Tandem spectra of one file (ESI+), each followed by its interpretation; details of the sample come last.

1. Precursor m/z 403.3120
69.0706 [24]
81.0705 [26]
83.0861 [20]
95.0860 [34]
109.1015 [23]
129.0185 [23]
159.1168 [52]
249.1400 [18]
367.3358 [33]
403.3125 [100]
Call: Losses from the precursor: HCl to 367.3358. Low-mass fragments fit 159.1168 C12H15+, 109.1015 C8H13+, 95.0860 C7H11+, 83.0861 C6H11+, 81.0705 C6H9+, 69.0706 C5H9+. Formula candidates: C27H44Cl+ 0.12. tR 12.9 min.

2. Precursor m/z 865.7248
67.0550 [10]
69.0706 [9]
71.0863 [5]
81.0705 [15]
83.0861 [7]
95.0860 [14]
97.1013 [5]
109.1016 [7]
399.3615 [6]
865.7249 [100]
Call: Likely formula C54H98O6 ([M+Na]+, ion C54H98NaO6+). tR 12.9 min.
Peaks:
  m/z 67.0550 C5H7+
  m/z 69.0706 C5H9+
  m/z 71.0863 C5H11+
  m/z 81.0705 C6H9+
  m/z 83.0861 C6H11+
  m/z 95.0860 C7H11+
  m/z 97.1013 C7H13+
  m/z 109.1016 C8H13+
  m/z 865.7249 precursor

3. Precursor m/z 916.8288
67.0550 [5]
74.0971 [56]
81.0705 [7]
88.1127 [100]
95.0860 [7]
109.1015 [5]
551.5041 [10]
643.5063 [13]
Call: Low-mass fragments fit 95.0860 C7H11+, 88.1127 C5H14N+, 81.0705 C6H9+, 74.0971 C4H12N+, 67.0550 C5H7+. tR 12.9 min.

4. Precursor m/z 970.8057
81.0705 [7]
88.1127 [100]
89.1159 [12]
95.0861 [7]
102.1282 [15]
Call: Tentative composition C58H109NNaO8+. This ion alone may not settle the call. tR 12.9 min.
Peaks:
  m/z 81.0705 C6H9+
  m/z 88.1127 C5H14N+
  m/z 95.0861 C7H11+
  m/z 102.1282 C6H16N+

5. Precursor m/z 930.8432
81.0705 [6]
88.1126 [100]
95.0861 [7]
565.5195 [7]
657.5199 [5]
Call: Low-mass fragments fit 95.0861 C7H11+, 88.1126 C5H14N+, 81.0705 C6H9+. tR 12.9 min.

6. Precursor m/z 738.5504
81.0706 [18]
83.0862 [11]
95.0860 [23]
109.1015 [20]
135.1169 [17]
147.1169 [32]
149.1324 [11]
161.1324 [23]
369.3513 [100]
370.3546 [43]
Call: Low-mass fragments fit 161.1324 C12H17+, 149.1324 C11H17+, 147.1169 C11H15+, 135.1169 C10H15+, 109.1015 C8H13+, 95.0860 C7H11+, 83.0862 C6H11+, 81.0706 C6H9+. tR 12.9 min.

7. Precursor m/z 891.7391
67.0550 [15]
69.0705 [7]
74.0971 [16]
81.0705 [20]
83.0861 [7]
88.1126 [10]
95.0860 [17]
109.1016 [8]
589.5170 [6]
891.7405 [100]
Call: Tentative composition C56H100NaO6+. tR 12.9 min.
Peaks:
  m/z 67.0550 C5H7+
  m/z 69.0705 C5H9+
  m/z 81.0705 C6H9+
  m/z 83.0861 C6H11+
  m/z 95.0860 C7H11+
  m/z 109.1016 C8H13+
  m/z 589.5170 C36H70NaO4+
  m/z 891.7405 precursor

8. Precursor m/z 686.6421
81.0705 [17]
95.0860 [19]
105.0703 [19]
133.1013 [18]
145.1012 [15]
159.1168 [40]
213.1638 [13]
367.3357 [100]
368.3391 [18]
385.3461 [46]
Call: [M+NH4]+ of C45H80O3; a weak lead is CCCCCCCCCCCCCCCCCC(=O)OC1CCC2(C)C3CCC4(C)C(C(C)CCCC(C)C)CCC4C3CC3OC32C1 or something close to it. Class: Steroids and steroid derivatives. tR 12.9 min.
Structure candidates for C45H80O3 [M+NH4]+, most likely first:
  CCCCCCCCCCCCCCCCCC(=O)OC1CCC2(C)C3CCC4(C)C(C(C)CCCC(C)C)CCC4C3CC3OC32C1: 19%
  CCCCCCCCCCCCCCCCCC(=O)OC1CC(O)CC2=CCC3C4CCC(C(C)CCCC(C)C)C4(C)CCC3C21C: 8%
  CCCCCCCCCCCCCCCCCC(=O)OC1CCC2(C)C(=CC(O)C3C2CCC2(C)C(C(C)CCCC(C)C)CCC32)C1: 5%
  none of these: 68%
Peaks:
  m/z 81.0705 C6H9+
  m/z 95.0860 C7H11+
  m/z 105.0703 C8H9+
  m/z 133.1013 C10H13+
  m/z 145.1012 C11H13+
  m/z 159.1168 C12H15+
  m/z 213.1638 C16H21+
  m/z 367.3357 C27H43+
  m/z 385.3461 C27H45O+

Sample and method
Organism: Homo sapiens
Study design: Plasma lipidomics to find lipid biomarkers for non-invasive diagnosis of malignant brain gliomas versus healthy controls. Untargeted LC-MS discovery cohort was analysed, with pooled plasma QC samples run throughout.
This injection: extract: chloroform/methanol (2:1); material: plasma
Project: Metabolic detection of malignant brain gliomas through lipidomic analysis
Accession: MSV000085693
